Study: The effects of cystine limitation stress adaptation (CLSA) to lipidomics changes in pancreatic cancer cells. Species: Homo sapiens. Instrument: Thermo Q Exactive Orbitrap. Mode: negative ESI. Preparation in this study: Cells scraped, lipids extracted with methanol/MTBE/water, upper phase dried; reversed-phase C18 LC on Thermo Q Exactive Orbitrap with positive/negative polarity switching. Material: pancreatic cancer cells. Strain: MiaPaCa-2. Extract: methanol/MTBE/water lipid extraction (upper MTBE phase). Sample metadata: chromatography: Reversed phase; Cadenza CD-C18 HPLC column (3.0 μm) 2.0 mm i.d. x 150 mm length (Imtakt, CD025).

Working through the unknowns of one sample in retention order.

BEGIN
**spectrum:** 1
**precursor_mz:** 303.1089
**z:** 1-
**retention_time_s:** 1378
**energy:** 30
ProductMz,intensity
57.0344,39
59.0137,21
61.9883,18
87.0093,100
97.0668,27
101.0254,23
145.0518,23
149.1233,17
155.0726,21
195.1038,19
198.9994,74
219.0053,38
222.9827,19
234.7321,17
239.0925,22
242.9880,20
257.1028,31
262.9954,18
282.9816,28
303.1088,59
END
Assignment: Best ion formula, uncertain: C13H19O8-. A better scan would help confirm this. Confidence 0.73.
Fragment ions: 57.0344 C3H5O- | 59.0137 C2H3O2- | 87.0093 C3H3O3- | 97.0668 C6H9O- | 101.0254 C4H5O3- | 145.0518 C6H9O4- | 195.1038 C11H15O3- | 239.0925 C12H15O5- | 257.1028 C12H17O6- | 303.1088 C13H19O8- precursor

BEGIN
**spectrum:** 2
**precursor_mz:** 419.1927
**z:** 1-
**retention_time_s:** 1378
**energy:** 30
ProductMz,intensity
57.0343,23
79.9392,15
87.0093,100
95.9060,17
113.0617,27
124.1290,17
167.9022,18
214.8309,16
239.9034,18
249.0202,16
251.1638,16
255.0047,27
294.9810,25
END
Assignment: Best ion formula, uncertain: C19H31O10-. Much of the strong signal is not assigned to this ion.

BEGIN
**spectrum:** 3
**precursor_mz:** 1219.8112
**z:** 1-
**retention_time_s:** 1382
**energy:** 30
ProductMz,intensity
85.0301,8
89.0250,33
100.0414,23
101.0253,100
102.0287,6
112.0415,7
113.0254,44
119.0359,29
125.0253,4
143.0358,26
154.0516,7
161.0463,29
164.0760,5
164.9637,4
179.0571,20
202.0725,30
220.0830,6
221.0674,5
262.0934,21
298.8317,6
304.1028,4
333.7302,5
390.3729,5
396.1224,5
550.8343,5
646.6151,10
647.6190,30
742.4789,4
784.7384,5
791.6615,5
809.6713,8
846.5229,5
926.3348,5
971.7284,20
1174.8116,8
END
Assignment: Small ions: 154.0516 C7H8NO3-, 89.0250 C3H5O3-, 85.0301 C4H5O2-. Possible markers: 89.0250 (lactate). No formula scored well. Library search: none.

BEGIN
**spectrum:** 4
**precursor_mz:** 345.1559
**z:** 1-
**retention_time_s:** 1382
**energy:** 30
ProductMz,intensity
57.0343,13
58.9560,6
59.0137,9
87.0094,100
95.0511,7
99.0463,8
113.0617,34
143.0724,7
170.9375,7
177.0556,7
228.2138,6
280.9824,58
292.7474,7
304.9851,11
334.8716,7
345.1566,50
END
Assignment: Best ion formula, uncertain: C16H25O8-. The call may need more than this one scan. Confidence 0.65.
Fragment ions: 57.0343 C3H5O- | 59.0137 C2H3O2- | 87.0094 C3H3O3- | 95.0511 C6H7O- | 113.0617 C6H9O2- | 143.0724 C7H11O3- | 177.0556 C10H9O3- | 345.1566 C16H25O8- precursor

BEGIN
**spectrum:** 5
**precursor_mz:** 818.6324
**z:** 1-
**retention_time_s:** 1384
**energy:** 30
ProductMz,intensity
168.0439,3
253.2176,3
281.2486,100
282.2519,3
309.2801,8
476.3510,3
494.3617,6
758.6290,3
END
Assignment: Tentatively the lipid PC O-36:1 (C44H88NO7P, [M+HCOO]-). Confidence 0.59.
Fragment ions: 281.2486 C18H33O2- | 309.2801 C20H37O2- | 494.3617 C25H53NO6P-

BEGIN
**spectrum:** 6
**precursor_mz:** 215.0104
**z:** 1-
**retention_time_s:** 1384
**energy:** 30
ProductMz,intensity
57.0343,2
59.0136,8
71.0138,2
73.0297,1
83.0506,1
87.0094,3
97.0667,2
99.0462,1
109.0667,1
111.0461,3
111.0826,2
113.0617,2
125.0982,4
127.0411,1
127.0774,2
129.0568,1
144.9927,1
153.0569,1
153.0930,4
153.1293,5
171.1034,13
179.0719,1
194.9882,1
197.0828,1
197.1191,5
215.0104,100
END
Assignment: Small ions: 87.0094 C3H3O3-, 83.0506 C5H7O-, 73.0297 C3H5O2-, 71.0138 C3H3O2-, 59.0136 C2H3O2-, 57.0343 C3H5O-. No formula scored well. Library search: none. The spectrum may be mixed.

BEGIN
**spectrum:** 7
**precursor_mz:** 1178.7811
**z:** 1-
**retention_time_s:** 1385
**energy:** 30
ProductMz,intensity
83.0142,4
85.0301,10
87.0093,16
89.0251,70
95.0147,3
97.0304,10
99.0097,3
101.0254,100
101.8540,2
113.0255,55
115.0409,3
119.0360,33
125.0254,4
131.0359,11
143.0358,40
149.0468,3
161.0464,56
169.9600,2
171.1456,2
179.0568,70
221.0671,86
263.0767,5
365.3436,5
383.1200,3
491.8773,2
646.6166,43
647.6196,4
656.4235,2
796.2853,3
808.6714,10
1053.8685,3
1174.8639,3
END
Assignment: [M+HCOO]- of C60H111NO18; a weak lead is iGb3Cer d18:1/24:1, CCCCCCCCC=CCCCCCCCCCCCCCC(=O)NC(COC1OC(CO)C(OC2OC(CO)C(O)C(OC3OC(CO)C(O)C(O)C3O)C2O)C(O)C1O)C(O)C=CCCCCCCCCCCCCC or something close to it. Class: Sphingolipids. Confidence 0.52.
Ranked candidates for C60H111NO18 [M+HCOO]-: 0.08 CCCCCCCCC=CCCCCCCCCCCCCCC(=O)NC(COC1OC(CO)C(OC2OC(CO)C(OC3OC(CO)C(O)C(O)C3O)C(O)C2O)C(O)C1O)C(O)C=CCCCCCCCCCCCCC | 0.05 iGb3Cer d18:1/24:1, CCCCCCCCC=CCCCCCCCCCCCCCC(=O)NC(COC1OC(CO)C(OC2OC(CO)C(O)C(OC3OC(CO)C(O)C(O)C3O)C2O)C(O)C1O)C(O)C=CCCCCCCCCCCCCC | 0.87 something else
Fragment ions: 85.0301 C4H5O2- | 87.0093 C3H3O3- | 89.0251 C3H5O3- | 97.0304 C5H5O2- | 101.0254 C4H5O3- | 113.0255 C5H5O3- | 119.0360 C4H7O4- | 131.0359 C5H7O4- | 143.0358 C6H7O4- | 161.0464 C6H9O5- | 179.0568 C6H11O6- | 221.0671 C8H13O7- | 263.0767 C10H15O8- | 365.3436 C24H45O2- | 808.6714 C48H90NO8-

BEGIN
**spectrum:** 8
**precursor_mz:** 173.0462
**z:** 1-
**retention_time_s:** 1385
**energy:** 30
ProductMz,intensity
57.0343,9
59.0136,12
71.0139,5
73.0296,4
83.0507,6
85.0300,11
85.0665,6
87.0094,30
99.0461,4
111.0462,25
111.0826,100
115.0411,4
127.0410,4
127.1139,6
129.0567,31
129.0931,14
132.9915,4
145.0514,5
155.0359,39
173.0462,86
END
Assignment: Composition C7H9O5-; not identified further. Confidence 0.91. The spectrum may be mixed.
Fragment ions: 57.0343 C3H5O- | 59.0136 C2H3O2- | 71.0139 C3H3O2- | 83.0507 C5H7O- | 85.0300 C4H5O2- | 85.0665 C5H9O- | 87.0094 C3H3O3- | 99.0461 C5H7O2- | 111.0462 C6H7O2- | 127.0410 C6H7O3- | 129.0567 C6H9O3- | 145.0514 C6H9O4- | 155.0359 C7H7O4- | 173.0462 C7H9O5- precursor

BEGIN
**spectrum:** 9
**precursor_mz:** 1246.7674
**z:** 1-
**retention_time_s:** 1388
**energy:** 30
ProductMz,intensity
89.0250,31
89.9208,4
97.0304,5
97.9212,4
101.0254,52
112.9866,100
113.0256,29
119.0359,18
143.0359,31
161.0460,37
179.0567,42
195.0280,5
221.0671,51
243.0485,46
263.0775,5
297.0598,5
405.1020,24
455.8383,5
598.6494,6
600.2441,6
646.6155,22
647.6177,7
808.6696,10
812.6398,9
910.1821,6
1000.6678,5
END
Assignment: [M+CF3COO]- of C60H111NO18; a weak lead is CCCCCCCCCCC=CCCCCCCCCCCCC(=O)NC(COC1OC(CO)C(OC2OC(CO)C(OC3OC(CO)C(O)C(O)C3O)C(O)C2O)C(O)C1O)C(O)C=CCCCCCCCCCCCCC or something close to it. Class: Sphingolipids. This ion alone may not settle the call. Confidence 0.51.
Fragment ions: 89.0250 C3H5O3- | 101.0254 C4H5O3- | 112.9866 C2F3O2- | 113.0256 C2H6FO4- | 119.0359 C4H7O4- | 161.0460 C6H9O5- | 179.0567 C6H11O6- | 195.0280 C7H6F3O3- | 221.0671 C8H13O7- | 297.0598 C11H12F3O6-

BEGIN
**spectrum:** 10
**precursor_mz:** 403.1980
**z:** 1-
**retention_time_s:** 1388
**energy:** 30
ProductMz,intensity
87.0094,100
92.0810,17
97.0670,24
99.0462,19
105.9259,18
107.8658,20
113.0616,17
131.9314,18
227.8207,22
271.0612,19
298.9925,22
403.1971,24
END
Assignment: Best ion formula, uncertain: C19H31O9-. A better scan would help confirm this.

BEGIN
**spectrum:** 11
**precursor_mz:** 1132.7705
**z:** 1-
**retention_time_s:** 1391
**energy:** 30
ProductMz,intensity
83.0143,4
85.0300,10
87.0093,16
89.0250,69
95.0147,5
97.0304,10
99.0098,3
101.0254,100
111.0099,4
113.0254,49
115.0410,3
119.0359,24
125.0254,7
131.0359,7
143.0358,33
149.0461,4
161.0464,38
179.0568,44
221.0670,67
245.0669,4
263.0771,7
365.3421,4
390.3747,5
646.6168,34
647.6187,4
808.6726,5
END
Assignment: Ion C60H110NO18-, likely [M-H]- of C60H111NO18; structure open. Class: Sphingolipids. Confidence 0.87.
Ranked candidates for C60H111NO18 [M-H]-: 0.13 CCCCCCCCC=CCCCCCCCCCCCCCC(=O)NC(COC1OC(CO)C(OC2OC(CO)C(OC3OC(CO)C(O)C(O)C3O)C(O)C2O)C(O)C1O)C(O)C=CCCCCCCCCCCCCC | 0.04 iGb3Cer d18:1/24:1, CCCCCCCCC=CCCCCCCCCCCCCCC(=O)NC(COC1OC(CO)C(OC2OC(CO)C(O)C(OC3OC(CO)C(O)C(O)C3O)C2O)C(O)C1O)C(O)C=CCCCCCCCCCCCCC | 0.83 something else
Fragment ions: 83.0143 C4H3O2- | 85.0300 C4H5O2- | 87.0093 C3H3O3- | 89.0250 C3H5O3- | 95.0147 C5H3O2- | 97.0304 C5H5O2- | 101.0254 C4H5O3- | 113.0254 C5H5O3- | 119.0359 C4H7O4- | 125.0254 C6H5O3- | 131.0359 C5H7O4- | 143.0358 C6H7O4- | 161.0464 C6H9O5- | 179.0568 C6H11O6- | 221.0670 C8H13O7- | 245.0669 C10H13O7- | 263.0771 C10H15O8- | 390.3747 C26H48NO- | 646.6168 C42H80NO3-

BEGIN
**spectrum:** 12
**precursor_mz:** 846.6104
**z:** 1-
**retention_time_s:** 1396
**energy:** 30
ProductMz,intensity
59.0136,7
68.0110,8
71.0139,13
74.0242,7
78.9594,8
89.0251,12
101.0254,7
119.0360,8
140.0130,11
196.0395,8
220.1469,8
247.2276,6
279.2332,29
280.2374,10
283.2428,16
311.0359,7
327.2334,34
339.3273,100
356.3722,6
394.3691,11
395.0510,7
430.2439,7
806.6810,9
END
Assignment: Small ions: 89.0251 C3H5O3-, 74.0242 C2H4NO2-, 71.0139 C3H3O2-, 59.0136 C2H3O2-. No formula scored well. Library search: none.

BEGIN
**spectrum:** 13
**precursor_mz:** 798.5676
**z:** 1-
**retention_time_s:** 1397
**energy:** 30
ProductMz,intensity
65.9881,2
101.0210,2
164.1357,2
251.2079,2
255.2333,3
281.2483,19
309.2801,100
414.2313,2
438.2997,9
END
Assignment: Likely the lipid PE O-36:1 (C41H82NO7P, [M-H+HCOONa]-). This ion alone may not settle the call. Confidence 0.82.
Fragment ions: 281.2483 C18H33O2- | 309.2801 C20H37O2-

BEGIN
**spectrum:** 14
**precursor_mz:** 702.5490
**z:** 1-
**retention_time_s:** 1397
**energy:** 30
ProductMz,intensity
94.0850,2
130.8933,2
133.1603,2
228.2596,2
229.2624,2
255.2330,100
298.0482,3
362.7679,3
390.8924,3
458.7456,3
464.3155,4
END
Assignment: Tentative formulas, best first: C46H72NO4- (46% of fragment height). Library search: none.

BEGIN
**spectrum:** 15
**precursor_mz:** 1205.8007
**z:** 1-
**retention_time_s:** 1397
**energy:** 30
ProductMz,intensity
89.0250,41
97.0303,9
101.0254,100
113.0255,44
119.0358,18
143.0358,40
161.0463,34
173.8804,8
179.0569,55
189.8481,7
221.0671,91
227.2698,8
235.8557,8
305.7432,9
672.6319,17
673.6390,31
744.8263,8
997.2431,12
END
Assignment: Small ions: 97.0303 C5H5O2-, 89.0250 C3H5O3-. Possible markers: 89.0250 (lactate). No formula scored well. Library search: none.

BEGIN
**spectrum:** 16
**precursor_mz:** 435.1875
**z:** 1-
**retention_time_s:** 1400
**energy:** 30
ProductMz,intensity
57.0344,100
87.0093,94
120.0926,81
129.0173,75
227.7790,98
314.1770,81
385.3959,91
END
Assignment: Best ion formula, uncertain: C19H31O11-. Much of the strong signal is not assigned to this ion.
